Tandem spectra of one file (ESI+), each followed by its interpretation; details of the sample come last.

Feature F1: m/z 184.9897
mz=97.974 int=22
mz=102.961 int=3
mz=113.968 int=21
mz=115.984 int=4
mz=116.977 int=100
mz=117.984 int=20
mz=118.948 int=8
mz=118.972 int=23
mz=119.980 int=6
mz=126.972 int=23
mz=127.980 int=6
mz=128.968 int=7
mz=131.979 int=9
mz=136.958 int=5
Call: Reads as inorganic or metal-containing ion. Estimated probability 0.80. RT 12.4 min.

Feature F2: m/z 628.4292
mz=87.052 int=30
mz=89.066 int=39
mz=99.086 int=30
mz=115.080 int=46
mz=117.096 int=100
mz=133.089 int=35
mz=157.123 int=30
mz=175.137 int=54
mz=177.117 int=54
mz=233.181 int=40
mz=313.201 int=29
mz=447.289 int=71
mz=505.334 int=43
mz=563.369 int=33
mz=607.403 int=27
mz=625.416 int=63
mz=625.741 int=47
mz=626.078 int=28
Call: Reads as siloxane background ion. This scan alone may not settle the call. Estimated probability 0.93. RT 9.0 min.

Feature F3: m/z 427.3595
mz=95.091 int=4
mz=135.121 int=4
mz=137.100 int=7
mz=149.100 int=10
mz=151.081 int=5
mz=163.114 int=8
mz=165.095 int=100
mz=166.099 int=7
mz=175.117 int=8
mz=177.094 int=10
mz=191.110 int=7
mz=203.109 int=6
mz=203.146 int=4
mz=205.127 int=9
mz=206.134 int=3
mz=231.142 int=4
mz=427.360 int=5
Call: The ion is C29H47O2+. This scan alone may not settle the call. Some main peaks are unassigned, so the spectrum may be mixed. RT 8.3 min.

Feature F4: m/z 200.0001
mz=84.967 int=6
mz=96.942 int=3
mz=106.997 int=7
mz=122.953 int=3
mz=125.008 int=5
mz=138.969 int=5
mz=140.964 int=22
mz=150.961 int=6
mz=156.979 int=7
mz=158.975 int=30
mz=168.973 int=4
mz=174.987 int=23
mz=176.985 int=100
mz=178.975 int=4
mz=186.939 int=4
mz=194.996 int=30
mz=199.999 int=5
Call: Reads as inorganic or metal-containing ion. Estimated probability 0.80. RT 12.5 min.

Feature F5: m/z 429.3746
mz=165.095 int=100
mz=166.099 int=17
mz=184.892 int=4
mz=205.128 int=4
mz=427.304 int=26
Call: Tentative composition C29H49O2+. Some main peaks are unassigned, so the spectrum may be mixed. RT 9.0 min.

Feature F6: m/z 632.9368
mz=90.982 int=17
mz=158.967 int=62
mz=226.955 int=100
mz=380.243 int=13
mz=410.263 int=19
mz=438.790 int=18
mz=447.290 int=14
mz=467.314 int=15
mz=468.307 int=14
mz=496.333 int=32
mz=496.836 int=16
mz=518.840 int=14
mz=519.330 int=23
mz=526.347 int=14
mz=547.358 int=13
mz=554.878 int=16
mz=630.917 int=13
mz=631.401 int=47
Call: Reads as inorganic or metal-containing ion. This scan alone may not settle the call. Estimated probability 0.77. RT 11.9 min.

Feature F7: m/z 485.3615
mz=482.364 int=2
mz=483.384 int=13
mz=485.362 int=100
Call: The ion is C29H50NaO4+. This ion alone may not settle the call. RT 8.3 min.

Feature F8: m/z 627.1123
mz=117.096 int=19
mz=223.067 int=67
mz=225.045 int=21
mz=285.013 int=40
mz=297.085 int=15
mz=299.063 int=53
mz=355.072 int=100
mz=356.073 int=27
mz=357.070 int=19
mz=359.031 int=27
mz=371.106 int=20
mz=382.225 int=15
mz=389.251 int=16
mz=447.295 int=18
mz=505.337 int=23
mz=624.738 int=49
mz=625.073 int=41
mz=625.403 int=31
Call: Reads as siloxane background ion. Estimated probability 0.95. RT 9.1 min.

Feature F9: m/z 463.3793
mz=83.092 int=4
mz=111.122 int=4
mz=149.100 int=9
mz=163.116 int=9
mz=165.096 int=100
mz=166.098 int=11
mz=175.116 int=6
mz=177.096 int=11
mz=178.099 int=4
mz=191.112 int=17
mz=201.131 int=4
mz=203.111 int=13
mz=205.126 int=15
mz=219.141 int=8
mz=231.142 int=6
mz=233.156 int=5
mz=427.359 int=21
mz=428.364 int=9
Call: Neutral losses: 2 H2O to 427.359. Tentative composition C29H51O4+. This ion alone may not settle the call. Some main peaks are unassigned, so the spectrum may be mixed. RT 8.3 min.

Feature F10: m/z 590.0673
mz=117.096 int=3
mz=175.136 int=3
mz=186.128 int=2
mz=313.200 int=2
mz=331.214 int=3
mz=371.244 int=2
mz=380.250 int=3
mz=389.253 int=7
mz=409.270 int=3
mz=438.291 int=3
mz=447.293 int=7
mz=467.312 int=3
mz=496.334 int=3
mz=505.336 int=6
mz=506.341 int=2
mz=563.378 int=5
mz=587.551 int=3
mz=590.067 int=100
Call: Reads as inorganic or metal-containing ion. This scan alone may not settle the call. Estimated probability 0.78. RT 10.1 min.

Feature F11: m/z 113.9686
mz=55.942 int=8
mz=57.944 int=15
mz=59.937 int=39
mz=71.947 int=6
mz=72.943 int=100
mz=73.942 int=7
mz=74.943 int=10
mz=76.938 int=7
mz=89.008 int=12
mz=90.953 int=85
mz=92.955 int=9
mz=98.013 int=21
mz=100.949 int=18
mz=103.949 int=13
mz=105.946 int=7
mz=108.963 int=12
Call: Reads as inorganic or metal-containing ion. Estimated probability 0.80. RT 12.4 min.

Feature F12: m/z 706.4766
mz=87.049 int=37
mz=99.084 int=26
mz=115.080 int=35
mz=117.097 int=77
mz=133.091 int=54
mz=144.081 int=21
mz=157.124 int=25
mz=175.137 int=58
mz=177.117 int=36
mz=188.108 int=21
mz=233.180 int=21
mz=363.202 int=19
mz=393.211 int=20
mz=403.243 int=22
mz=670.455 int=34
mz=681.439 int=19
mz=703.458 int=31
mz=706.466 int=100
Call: Neutral losses: 2 H2O to 670.455. Small ions: 157.124 C9H17O2+. Formula: undetermined. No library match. RT 9.0 min.

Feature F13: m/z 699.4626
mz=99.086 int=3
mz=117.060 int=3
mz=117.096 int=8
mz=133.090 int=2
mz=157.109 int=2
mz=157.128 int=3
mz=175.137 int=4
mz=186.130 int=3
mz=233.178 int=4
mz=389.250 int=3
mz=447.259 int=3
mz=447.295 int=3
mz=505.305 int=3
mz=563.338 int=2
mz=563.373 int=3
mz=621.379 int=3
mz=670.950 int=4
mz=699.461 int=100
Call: Formula: undetermined. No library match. RT 8.6 min.

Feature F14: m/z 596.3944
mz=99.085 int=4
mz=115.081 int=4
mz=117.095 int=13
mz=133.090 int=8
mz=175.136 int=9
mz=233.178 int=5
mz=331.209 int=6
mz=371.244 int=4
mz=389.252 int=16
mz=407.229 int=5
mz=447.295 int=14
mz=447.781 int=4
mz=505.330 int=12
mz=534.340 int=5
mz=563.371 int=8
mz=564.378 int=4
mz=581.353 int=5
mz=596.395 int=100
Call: Neutral losses: C3H9NO2 to 505.330. Formula: undetermined. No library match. RT 8.9 min.

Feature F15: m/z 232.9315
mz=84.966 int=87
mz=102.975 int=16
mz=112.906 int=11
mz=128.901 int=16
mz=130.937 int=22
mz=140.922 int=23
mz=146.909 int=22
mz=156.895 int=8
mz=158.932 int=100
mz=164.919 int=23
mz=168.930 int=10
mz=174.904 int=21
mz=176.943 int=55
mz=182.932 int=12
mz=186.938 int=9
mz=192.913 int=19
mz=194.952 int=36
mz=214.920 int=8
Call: Reads as inorganic or metal-containing ion. Estimated probability 0.80. RT 12.5 min.

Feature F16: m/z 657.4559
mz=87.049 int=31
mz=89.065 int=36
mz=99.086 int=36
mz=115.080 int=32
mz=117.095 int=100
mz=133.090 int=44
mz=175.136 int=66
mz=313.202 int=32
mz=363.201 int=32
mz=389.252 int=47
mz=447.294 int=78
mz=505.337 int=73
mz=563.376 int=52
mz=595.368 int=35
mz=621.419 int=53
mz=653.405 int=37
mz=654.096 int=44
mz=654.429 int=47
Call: Tentative composition C34H66NaO10+. The call may need more than this one scan. Some main peaks are unassigned, so the spectrum may be mixed. RT 9.6 min.

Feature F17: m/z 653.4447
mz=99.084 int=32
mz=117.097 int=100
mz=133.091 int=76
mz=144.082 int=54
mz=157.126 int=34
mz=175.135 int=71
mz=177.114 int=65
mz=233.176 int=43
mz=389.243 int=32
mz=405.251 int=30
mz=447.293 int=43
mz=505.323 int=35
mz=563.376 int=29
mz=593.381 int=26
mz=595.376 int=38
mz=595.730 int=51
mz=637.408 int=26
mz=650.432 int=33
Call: Small ions: 144.082 C10H10N+. Formula: undetermined. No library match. RT 8.7 min.

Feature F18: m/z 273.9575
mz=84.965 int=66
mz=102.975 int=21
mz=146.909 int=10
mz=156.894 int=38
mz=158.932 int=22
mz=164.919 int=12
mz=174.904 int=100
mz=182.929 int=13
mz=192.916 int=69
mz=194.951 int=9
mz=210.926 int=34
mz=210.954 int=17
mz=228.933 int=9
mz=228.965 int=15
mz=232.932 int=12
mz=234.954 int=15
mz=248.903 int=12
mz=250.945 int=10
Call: Reads as inorganic or metal-containing ion. Estimated probability 0.80. RT 12.5 min.

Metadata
Source: Mus musculus
Mass spectrometer: impact
Preparation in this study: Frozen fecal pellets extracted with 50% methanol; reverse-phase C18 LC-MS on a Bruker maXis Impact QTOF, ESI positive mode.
Health: healthy
Time: day 35 post-infection
Infection phase: post
Extract: 50% methanol
Latitude and longitude as deposited: 32.84 N, 117.26 W
Material: feces
Method: LC-MS C18 positive ESI, maXis Impact
Treatment: uninfected control
Accession: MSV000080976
